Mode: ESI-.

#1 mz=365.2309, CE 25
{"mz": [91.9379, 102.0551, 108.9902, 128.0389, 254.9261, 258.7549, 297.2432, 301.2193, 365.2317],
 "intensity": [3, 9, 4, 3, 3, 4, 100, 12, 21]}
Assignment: Ion formula probably C19H34NaO5-. This ion alone may not settle the call. Retention time: 2.6 min.
Peak formulas, by exact mass: 297.2432 C18H33O3- loss of CHNaO2; 365.2317 C19H34NaO5- (precursor)

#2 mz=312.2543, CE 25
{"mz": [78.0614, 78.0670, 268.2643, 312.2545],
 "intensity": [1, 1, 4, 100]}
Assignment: [M-H]- of C18H35NO3; a weak lead is N-palmitoylglycine, CCCCCCCCCCCCCCCC(=O)NCC(=O)O or something close to it. Class: Carboxylic acids and derivatives. Retention time: 2.4 min.
Ranked candidates for C18H35NO3 [M-H]-: N-palmitoylglycine, CCCCCCCCCCCCCCCC(=O)NCC(=O)O 64%; 2-(pentadecanoylamino)propanoic acid, CCCCCCCCCCCCCCC(=O)NC(C)C(=O)O 4%; something else 32%
Peak formulas, by exact mass: 268.2643 C17H34NO- loss of CO2; 312.2545 C18H34NO3- (precursor)

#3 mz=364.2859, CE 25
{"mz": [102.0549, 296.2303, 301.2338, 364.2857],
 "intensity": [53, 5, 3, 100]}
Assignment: The ion is C22H38NO3-. This ion alone may not settle the call. Retention time: 2.4 min.

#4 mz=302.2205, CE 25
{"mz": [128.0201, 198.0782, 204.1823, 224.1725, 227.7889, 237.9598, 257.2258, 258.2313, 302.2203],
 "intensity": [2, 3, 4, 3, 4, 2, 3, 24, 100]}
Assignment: Neutral losses: CO2 to 258.2313, C6H6 to 224.1725. Retention time: 2.4 min.

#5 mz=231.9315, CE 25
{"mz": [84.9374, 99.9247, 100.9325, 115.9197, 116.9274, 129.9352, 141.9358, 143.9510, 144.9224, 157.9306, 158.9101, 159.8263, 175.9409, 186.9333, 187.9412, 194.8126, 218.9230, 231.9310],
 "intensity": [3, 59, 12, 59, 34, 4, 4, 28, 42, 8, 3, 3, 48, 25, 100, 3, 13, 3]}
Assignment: Likely inorganic or metal-containing ion. Retention time: 2.3 min.

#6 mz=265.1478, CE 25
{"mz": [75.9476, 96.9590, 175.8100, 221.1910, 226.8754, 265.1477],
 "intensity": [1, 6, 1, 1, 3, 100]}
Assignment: Ion formula probably C12H25O4S-. Retention time: 2.5 min.

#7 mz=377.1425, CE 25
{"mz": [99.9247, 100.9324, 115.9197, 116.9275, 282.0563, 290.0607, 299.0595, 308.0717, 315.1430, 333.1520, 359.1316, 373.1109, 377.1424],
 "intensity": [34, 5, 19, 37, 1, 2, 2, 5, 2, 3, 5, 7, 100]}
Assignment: Reads as iron adduct ion (FeC16H32NO3Cl-). Retention time: 2.6 min.

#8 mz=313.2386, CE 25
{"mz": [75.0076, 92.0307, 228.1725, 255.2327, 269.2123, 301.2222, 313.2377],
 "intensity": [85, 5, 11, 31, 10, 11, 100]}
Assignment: Ion C18H33O4-, likely [M-H]- of C18H34O4; structure open. Retention time: 2.3 min.

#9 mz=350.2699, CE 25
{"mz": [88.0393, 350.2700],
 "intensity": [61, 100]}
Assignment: Ion formula probably C21H36NO3-. Retention time: 2.2 min.

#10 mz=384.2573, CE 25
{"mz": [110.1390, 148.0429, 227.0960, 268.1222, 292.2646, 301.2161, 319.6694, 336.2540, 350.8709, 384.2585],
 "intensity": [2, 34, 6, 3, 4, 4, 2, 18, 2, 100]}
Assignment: Tentatively the lipid FA 16:1 amide of methionine (C21H39NO3S, [M-H]-). Retention time: 2.2 min.
Peak formulas, by exact mass: 148.0429 C5H10NO2S-; 292.2646 C19H34NO- loss of C2H4O2S; 301.2161 C20H29O2- loss of CH9NOS; 336.2540 C20H34NO3- loss of CH4S; 384.2585 C21H38NO3S- (precursor)

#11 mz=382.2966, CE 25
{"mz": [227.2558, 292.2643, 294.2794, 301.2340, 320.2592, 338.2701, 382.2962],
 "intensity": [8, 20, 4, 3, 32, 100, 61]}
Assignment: Tentatively the lipid FA 18:1 amide of threonine (C22H41NO4, [M-H]-). Retention time: 2.5 min.
Peak formulas, by exact mass: 292.2643 C19H34NO- loss of C3H6O3; 320.2592 C20H34NO2- loss of C2H6O2; 338.2701 C20H36NO3- loss of C2H4O; 382.2962 C22H40NO4- (precursor)

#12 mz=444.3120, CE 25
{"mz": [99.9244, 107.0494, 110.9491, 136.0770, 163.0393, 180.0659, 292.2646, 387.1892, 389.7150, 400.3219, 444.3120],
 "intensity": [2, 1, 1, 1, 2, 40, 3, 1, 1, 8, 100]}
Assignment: Tentatively the lipid FA 18:1 amide of tyrosine (C27H43NO4, [M-H]-). Retention time: 2.5 min.
Peak formulas, by exact mass: 163.0393 C9H7O3-; 180.0659 C9H10NO3-; 292.2646 C19H34NO-; 400.3219 C26H42NO2- loss of CO2; 444.3120 C27H42NO4- (precursor)

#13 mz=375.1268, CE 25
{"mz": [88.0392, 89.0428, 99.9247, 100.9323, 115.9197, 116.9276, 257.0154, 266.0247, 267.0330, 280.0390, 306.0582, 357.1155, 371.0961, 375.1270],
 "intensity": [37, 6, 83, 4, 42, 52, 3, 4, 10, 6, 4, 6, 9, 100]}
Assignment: Ion formula probably C14H22F3O8-. This ion alone may not settle the call. Retention time: 2.2 min.

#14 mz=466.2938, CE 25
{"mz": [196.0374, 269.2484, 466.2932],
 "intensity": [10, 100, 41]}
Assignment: Tentatively the lipid LPE 17:0 (C22H46NO7P, [M-H]-). Retention time: 2.4 min.
Peak formulas, by exact mass: 196.0374 C5H11NO5P-; 269.2484 C17H33O2-; 466.2932 C22H45NO7P- (precursor)

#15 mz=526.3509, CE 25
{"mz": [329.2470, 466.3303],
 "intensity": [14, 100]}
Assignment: Ion C25H53NO8P-, likely [M+HCOO]- of C24H52NO6P; structure open. Class: Glycerophospholipids. A better scan would help confirm this. Retention time: 2.3 min.
Peak formulas, by exact mass: 466.3303 C23H49NO6P- loss of C2H4O2

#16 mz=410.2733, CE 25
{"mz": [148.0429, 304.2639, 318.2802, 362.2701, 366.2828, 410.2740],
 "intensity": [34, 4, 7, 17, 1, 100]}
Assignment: Likely the lipid FA 18:2 amide of methionine (C23H41NO3S, [M-H]-). Retention time: 2.4 min.
Peak formulas, by exact mass: 148.0429 C5H10NO2S-; 304.2639 C20H34NO-; 318.2802 C21H36NO- loss of C2H4O2S; 362.2701 C22H36NO3- loss of CH4S; 410.2740 C23H40NO3S- (precursor)

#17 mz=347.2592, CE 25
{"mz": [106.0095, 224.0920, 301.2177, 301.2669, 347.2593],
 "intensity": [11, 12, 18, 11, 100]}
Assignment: The ion is C22H35O3-. Retention time: 2.5 min.

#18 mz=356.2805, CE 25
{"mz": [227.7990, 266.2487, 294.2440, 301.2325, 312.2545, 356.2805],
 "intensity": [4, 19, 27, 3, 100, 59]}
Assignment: [M-H]- of C20H39NO4; a weak lead is Thr-C16:0, CCCCCCCCCCCCCCCC(=O)NC(C(=O)O)C(C)O or something close to it. Class: Carboxylic acids and derivatives. Retention time: 2.3 min.
Ranked candidates for C20H39NO4 [M-H]-: Thr-C16:0, CCCCCCCCCCCCCCCC(=O)NC(C(=O)O)C(C)O 60%; something else 40%
Peak formulas, by exact mass: 266.2487 C17H32NO- loss of C3H6O3; 294.2440 C18H32NO2- loss of C2H6O2; 312.2545 C18H34NO3- loss of C2H4O; 356.2805 C20H38NO4- (precursor)

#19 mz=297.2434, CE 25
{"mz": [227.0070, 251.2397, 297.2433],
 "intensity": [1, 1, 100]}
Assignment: Ion formula probably C18H33O3-. A better scan would help confirm this. Retention time: 2.6 min.

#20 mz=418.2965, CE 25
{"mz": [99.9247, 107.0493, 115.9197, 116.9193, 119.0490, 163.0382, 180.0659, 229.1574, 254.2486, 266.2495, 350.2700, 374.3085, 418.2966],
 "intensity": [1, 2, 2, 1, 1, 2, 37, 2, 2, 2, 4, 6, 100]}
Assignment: Ion formula probably C25H40NO4-. A better scan would help confirm this. Retention time: 2.4 min.
Ranked candidates for C25H41NO4 [M-H]-: Tyr-C16:0, CCCCCCCCCCCCCCCC(=O)NC(Cc1ccc(O)cc1)C(=O)O 19%; CCCCCCCCCCCCCCCC(=O)NC(Cc1ccccc1O)C(=O)O (in silico) 3%; something else 78%
Peak formulas, by exact mass: 107.0493 C7H7O-; 180.0659 C9H10NO3-; 254.2486 C16H32NO-; 266.2495 C17H32NO-; 350.2700 C21H36NO3- loss of C4H4O; 418.2966 C25H40NO4- (precursor)

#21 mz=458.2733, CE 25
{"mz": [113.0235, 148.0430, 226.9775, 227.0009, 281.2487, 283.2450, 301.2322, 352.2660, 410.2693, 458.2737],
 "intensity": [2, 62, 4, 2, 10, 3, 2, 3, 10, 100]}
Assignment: Ion C27H40NO3S-, likely [M-H]- of C27H41NO3S; structure open. Class: Carboxylic acids and derivatives. Retention time: 2.2 min.
Peak formulas, by exact mass: 148.0430 C5H10NO2S-; 281.2487 C18H33O2-; 410.2693 C26H36NO3- loss of CH4S; 458.2737 C27H40NO3S- (precursor)

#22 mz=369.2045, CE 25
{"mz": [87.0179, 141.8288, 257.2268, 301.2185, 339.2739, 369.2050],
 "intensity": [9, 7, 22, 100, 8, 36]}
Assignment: Ion formula probably C21H30NaO4-. This ion alone may not settle the call. Retention time: 2.5 min.

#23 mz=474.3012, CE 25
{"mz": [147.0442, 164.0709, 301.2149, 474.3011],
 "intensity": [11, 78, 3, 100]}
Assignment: Likely the lipid FA 22:6 amide of phenylalanine (C31H41NO3, [M-H]-). Retention time: 2.5 min.
Peak formulas, by exact mass: 147.0442 C9H7O2-; 164.0709 C9H10NO2-; 474.3011 C31H40NO3- (precursor)

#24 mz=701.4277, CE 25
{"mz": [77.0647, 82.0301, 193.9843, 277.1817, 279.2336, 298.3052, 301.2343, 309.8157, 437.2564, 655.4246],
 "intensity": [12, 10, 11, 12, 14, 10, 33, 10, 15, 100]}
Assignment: Ion formula probably C40H61O10-. A better scan would help confirm this. Retention time: 2.4 min.

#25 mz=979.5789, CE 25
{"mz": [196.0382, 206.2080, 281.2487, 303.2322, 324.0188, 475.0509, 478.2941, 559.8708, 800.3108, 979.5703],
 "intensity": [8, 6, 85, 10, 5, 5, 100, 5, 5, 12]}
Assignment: Ion formula probably C46H90N2NaO14P2-. This ion alone may not settle the call. Retention time: 2.3 min.
Peak formulas, by exact mass: 281.2487 C18H33O2-; 303.2322 C20H31O2-; 979.5703 C46H90N2NaO14P2- (precursor)

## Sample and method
Source: Mus musculus
Acquired on: Thermo Q Exactive Plus Orbitrap
Run details: genotype: wild type; method: negative mode, reversed phase C18; treatment: 24 h fasting, no NAC; material: liver; chromatography: Reversed phase; ACQUITY UPLC CSH C18 (100 x 2.1mm,1.7um)
Study: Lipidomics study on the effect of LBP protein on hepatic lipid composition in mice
